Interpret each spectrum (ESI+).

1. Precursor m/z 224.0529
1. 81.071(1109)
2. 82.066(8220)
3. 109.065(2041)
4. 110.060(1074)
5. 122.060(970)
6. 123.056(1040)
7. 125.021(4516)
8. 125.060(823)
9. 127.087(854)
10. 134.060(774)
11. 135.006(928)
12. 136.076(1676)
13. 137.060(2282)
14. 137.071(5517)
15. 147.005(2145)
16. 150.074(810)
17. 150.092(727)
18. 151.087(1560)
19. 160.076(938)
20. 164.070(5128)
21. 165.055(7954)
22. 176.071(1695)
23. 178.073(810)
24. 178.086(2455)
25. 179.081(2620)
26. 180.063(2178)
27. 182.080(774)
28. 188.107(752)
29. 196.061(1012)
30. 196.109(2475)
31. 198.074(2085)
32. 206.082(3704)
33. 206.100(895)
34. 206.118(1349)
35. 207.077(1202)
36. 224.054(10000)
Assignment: Ion formula C8H11NNaO5+; adduct and structure open. This ion alone may not settle the call. It comes off at 5.5 min.

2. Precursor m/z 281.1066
1. 81.034(439) (C5H5O+)
2. 81.045(928) (C4H5N2+)
3. 82.053(327)
4. 83.086(276)
5. 122.071(2457) (C6H8N3+)
6. 123.079(10000) (C6H9N3+•)
7. 124.083(1061)
8. 125.086(349)
9. 164.070(379)
10. 165.077(630) (C7H9N4O+)
11. 211.039(252)
12. 252.154(200)
13. 270.866(201)
Assignment: Tentatively Cc1ncc(Cn2c(C)c(CCO)sc2=O)c(N)n1 (C12H16N4O2S, [M+H]+). (p = 0.65). It comes off at 5.5 min.
Ranked candidates for C12H16N4O2S [M+H]+: Cc1ncc(Cn2c(C)c(CCO)sc2=O)c(N)n1, p=65%; other, p=35%

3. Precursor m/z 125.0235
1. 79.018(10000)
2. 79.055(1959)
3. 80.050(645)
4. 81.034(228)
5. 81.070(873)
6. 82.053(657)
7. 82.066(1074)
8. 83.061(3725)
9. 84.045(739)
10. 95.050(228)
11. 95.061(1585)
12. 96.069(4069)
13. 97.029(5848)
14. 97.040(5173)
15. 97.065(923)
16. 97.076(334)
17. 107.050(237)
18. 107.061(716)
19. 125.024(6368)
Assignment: Tentative composition C6H5O3+. It comes off at 5.6 min.

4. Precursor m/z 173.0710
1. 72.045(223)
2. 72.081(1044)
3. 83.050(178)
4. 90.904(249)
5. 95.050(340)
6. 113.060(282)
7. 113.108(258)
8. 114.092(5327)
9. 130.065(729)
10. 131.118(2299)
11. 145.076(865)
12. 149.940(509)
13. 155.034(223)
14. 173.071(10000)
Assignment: Tentative composition C10H9N2O+. The call may need more than this one scan. It comes off at 5.6 min.

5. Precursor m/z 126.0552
1. 80.050(261)
2. 84.045(10000) (C4H6NO+ (loss of C2H2O))
3. 84.960(535)
4. 98.043(260)
5. 98.060(526) (C5H8NO+ (loss of CO))
6. 108.045(451) (C6H6NO+ (loss of H2O))
7. 126.055(1696) (C6H8NO2+ (precursor))
Assignment: Ion C6H8NO2+, likely [M+H]+ of C6H7NO2; structure open. (p = 0.89). It comes off at 5.6 min.
Ranked candidates for C6H7NO2 [M+H]+: 1-(3-hydroxy-1H-pyrrol-2-yl)ethanone, CC(=O)c1[nH]ccc1O, p=4%; CC(=O)c1cc[nH]c1O (in silico), p=4%; 1-(5-hydroxy-1H-pyrrol-2-yl)ethanone, CC(=O)c1ccc(O)[nH]1, p=4%; other, p=88%

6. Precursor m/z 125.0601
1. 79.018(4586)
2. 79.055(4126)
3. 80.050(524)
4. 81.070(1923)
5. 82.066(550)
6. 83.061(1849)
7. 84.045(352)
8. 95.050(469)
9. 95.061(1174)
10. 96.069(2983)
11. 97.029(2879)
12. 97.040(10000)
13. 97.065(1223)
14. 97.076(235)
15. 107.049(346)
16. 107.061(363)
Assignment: Tentative composition C7H9O2+. The call may need more than this one scan. It comes off at 5.6 min.

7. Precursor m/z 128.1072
1. 70.030(134)
2. 70.066(291) (C4H8N+ (loss of C3H6O))
3. 71.050(671) (C4H7O+ (loss of C3H7N))
4. 72.045(377) (C3H6NO+ (loss of C4H8))
5. 72.053(375)
6. 81.034(139)
7. 82.037(841)
8. 82.066(1504) (C5H8N+ (loss of C2H6O))
9. 82.073(342)
10. 83.050(433) (C5H7O+ (loss of C2H7N))
11. 83.086(6006) (C6H11+ (loss of CH3NO))
12. 84.045(216)
13. 85.065(212)
14. 85.102(473) (C6H13+ (loss of HNCO))
15. 86.061(3601) (C4H8NO+ (loss of C3H6))
16. 86.097(1564) (C5H12N+ (loss of C2H2O))
17. 87.068(147)
18. 96.045(842)
19. 100.040(181)
20. 100.048(199)
21. 100.076(483) (C5H10NO+ (loss of C2H4))
22. 110.032(1450)
23. 110.060(704)
24. 110.068(219)
25. 110.097(200)
26. 111.044(1620)
27. 111.081(2864) (C7H11O+ (loss of NH3))
28. 128.107(10000) (C7H14NO+ (precursor))
Assignment: Ion C7H14NO+, likely [M+H]+ of C7H13NO; structure open. (p = 0.75). It comes off at 5.7 min.

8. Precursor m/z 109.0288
1. 79.055(4182)
2. 81.034(10000) (C5H5O+ (loss of CO))
3. 81.070(4849)
4. 95.050(201)
5. 109.029(5337) (C6H5O2+ (precursor))
Assignment: Tentative composition C6H5O2+. Possibly formed in the source. (p = 0.89). It comes off at 5.7 min.

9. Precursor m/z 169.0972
1. 70.066(4236) (C4H8N+ (loss of C4H5NO2))
2. 71.069(704)
3. 72.045(530) (C3H6NO+ (loss of C5H7NO))
4. 72.081(262)
5. 79.055(772) (C6H7+ (loss of C2H6N2O2))
6. 80.058(1318)
7. 81.071(2119) (C6H9+ (loss of C2H4N2O2))
8. 82.074(4883)
9. 84.045(571) (C4H6NO+ (loss of C4H7NO))
10. 84.081(269)
11. 85.085(289)
12. 86.097(351)
13. 89.072(422) (C3H9N2O+ (loss of C5H4O))
14. 96.081(388)
15. 97.065(537) (C6H9O+ (loss of C2H4N2O))
16. 97.085(555)
17. 98.061(604) (C5H8NO+ (loss of C3H5NO))
18. 98.069(312)
19. 98.097(281)
20. 99.092(411) (C5H11N2+ (loss of C3H2O2))
21. 109.065(283)
22. 110.069(735)
23. 111.044(329)
24. 111.056(1004) (C5H7N2O+ (loss of C3H6O))
25. 112.040(1791) (C5H6NO2+ (loss of C3H7N))
26. 115.087(10000) (C5H11N2O+ (loss of C3H2O))
27. 125.060(257)
28. 125.079(1456)
29. 125.108(1083) (C7H13N2+ (loss of CO2))
30. 126.064(282)
31. 126.091(524) (C7H12NO+ (loss of HNCO))
32. 139.003(493)
33. 146.997(403)
34. 153.018(588)
35. 153.076(707)
36. 153.102(992)
Assignment: Ion C8H13N2O2+, likely [M+H]+ of C8H12N2O2; structure open. (p = 0.87). It comes off at 5.7 min.
Ranked candidates for C8H12N2O2 [M+H]+: Hexamethylene diisocyanate, O=C=NCCCCCCN=C=O, p=10%; other, p=90%

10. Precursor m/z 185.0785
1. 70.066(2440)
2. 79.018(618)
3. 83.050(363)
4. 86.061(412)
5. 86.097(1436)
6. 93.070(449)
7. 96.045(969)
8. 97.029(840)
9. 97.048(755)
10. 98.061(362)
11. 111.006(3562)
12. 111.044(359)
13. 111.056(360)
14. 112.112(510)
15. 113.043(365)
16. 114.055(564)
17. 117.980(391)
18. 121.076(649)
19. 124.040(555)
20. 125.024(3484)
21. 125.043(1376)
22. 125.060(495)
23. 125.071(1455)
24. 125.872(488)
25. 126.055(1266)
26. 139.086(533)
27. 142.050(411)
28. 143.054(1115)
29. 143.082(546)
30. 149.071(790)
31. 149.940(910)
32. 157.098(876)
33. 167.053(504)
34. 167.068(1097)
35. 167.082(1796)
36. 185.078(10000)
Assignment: Neutral losses: H2O to 167.068. Small ions: 143.082 C6H11N2O2+, 142.050 C6H8NO3+, 139.086 C7H11N2O+, 126.055 C6H8NO2+, 125.071 C6H9N2O+, 125.024 C6H5O3+, 124.040 C6H6NO2+, 121.076 C7H9N2+, 114.055 C5H8NO2+, 111.056 C5H7N2O+, 111.044 C6H7O2+. No confident formula. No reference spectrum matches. It comes off at 5.7 min.

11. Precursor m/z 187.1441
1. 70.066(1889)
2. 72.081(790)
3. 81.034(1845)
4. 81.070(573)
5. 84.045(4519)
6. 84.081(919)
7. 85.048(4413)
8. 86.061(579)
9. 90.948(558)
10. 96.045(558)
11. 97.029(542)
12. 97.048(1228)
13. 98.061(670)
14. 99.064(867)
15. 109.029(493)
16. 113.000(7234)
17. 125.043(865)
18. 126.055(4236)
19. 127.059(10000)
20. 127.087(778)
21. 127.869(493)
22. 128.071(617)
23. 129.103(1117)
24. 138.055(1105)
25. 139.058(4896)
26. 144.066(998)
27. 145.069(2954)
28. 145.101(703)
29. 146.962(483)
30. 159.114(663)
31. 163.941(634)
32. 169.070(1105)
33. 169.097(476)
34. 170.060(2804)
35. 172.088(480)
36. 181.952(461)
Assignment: Small ions: 129.103 C6H13N2O+, 128.071 C6H10NO2+, 127.087 C6H11N2O+, 84.045 C4H6NO+, 81.070 C6H9+. No confident formula. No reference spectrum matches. It comes off at 5.7 min.

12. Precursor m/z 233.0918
1. 84.045(266) (C4H6NO+)
2. 84.960(381)
3. 91.055(461) (C7H7+)
4. 96.045(449) (C5H6NO+)
5. 105.070(897) (C8H9+)
6. 109.053(602) (C6H7NO+•)
7. 109.101(364)
8. 121.065(468) (C8H9O+)
9. 121.101(366) (C9H13+)
10. 122.060(480) (C7H8NO+)
11. 127.087(520)
12. 131.086(551) (C10H11+)
13. 133.101(493) (C10H13+ (loss of C2N2O3))
14. 137.071(400) (C7H9N2O+ (loss of C5H4O2))
15. 145.101(578) (C11H13+ (loss of CN2O3))
16. 146.060(1268) (C9H8NO+ (loss of C3H5NO2))
17. 148.064(450)
18. 149.071(2769) (C8H9N2O+ (loss of C4H4O2))
19. 150.055(518) (C8H8NO2+ (loss of C4H5NO))
20. 155.081(1538)
21. 159.117(437)
22. 163.087(2401) (C9H11N2O+ (loss of C3H2O2))
23. 173.070(651) (C10H9N2O+ (loss of C2H4O2))
24. 173.132(366)
25. 174.055(1974) (C10H8NO2+ (loss of C2H5NO))
26. 187.086(1810) (C11H11N2O+ (loss of CH2O2))
27. 187.149(936)
28. 191.082(5908) (C10H11N2O2+ (loss of C2H2O))
29. 192.064(539)
30. 194.942(567)
31. 212.951(522)
32. 215.081(2747) (C12H11N2O2+ (loss of H2O))
33. 215.143(760)
34. 233.092(10000) (C12H13N2O3+ (precursor))
Assignment: Ion C12H13N2O3+, likely [M+H]+ of C12H12N2O3; structure open. (p = 0.72). It comes off at 5.7 min.

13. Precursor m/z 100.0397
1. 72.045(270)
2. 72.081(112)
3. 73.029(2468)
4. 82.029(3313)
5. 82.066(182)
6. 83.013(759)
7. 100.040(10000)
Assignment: Neutral losses: NH3 to 83.013, H2O to 82.029, HCN to 73.029. Small ions: 83.013 C4H3O2+, 82.029 C4H4NO+. No confident formula. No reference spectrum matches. It comes off at 5.7 min.

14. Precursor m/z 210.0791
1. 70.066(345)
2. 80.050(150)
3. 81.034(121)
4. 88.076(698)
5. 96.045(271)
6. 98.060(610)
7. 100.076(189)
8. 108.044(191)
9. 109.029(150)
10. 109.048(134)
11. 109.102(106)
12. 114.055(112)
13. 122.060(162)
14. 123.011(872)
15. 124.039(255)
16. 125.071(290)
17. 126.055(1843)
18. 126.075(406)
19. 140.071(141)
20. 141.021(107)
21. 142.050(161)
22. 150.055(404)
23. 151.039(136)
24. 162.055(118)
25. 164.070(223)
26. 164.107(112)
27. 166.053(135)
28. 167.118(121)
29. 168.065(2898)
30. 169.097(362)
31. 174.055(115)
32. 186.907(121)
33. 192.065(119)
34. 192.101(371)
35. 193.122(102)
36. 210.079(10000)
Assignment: Small ions: 100.076 C5H10NO+, 88.076 C4H10NO+, 80.050 C5H6N+. No confident formula. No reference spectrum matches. It comes off at 5.7 min.

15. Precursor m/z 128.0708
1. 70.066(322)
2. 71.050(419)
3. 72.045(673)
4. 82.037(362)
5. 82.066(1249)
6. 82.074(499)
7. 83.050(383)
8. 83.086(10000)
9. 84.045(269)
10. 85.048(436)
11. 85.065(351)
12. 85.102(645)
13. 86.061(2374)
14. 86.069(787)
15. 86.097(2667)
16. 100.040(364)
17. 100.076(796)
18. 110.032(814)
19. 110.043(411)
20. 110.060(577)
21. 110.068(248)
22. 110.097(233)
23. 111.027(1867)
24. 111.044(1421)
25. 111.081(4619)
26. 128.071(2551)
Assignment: Ion C6H10NO2+, likely [M+H]+ of C6H9NO2; structure open. It comes off at 5.8 min.

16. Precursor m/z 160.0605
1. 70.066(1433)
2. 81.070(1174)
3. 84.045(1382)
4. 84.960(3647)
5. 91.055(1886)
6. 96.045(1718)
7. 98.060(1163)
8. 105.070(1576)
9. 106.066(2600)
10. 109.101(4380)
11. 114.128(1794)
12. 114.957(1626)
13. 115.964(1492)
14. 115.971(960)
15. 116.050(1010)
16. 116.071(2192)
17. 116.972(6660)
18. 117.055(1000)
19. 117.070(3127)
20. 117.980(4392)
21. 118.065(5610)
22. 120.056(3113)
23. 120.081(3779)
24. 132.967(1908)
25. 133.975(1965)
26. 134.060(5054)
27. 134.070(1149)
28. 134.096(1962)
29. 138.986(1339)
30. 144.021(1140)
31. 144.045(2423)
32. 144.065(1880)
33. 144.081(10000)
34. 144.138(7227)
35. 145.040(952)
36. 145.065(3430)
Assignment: Ion formula C6H10NO4+; adduct and structure open. This ion alone may not settle the call. Some main peaks are unassigned, so the spectrum may be mixed. It comes off at 5.9 min.

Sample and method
Species: Streptomyces sp. 11-1-2
Acquired on: Q Exactive
Material: agar culture ethyl acetate extract
Medium: yeast extract-malt extract-starch agar
Strain: 11-1-2
Time: 14 days
Genotype: wild type
Dataset: Metabolomics of plant pathogen Streptomyces sp. 11-1-2
Tags: Streptomyces, Phytotoxin, Plant pathogen, metabolomics
